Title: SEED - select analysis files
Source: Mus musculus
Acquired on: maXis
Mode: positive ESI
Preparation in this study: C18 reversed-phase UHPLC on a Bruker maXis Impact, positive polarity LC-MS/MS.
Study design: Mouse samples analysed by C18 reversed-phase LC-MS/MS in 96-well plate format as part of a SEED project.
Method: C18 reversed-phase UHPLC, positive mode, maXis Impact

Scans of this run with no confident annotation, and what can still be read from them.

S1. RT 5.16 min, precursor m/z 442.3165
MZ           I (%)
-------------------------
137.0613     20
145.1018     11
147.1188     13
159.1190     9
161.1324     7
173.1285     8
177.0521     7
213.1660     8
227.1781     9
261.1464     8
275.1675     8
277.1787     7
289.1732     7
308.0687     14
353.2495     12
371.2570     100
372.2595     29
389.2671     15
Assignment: Likely formula C24H40O6 ([M+NH4]+, ion C24H44NO6+).

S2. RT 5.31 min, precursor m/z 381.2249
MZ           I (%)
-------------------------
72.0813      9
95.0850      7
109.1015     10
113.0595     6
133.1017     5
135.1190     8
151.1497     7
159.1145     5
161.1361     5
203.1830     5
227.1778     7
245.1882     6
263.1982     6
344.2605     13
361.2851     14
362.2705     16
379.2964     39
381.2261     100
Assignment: Fragments with one fitting formula: 133.1017 C10H13+, 109.1015 C8H13+, 72.0813 C4H10N+. Formula: undetermined. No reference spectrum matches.

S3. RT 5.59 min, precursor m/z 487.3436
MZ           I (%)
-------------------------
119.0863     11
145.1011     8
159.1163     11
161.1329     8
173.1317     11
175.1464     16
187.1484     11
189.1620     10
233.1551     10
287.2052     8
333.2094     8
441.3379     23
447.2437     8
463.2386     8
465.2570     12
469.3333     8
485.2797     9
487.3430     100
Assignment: Composition C30H47O5+; not identified further.
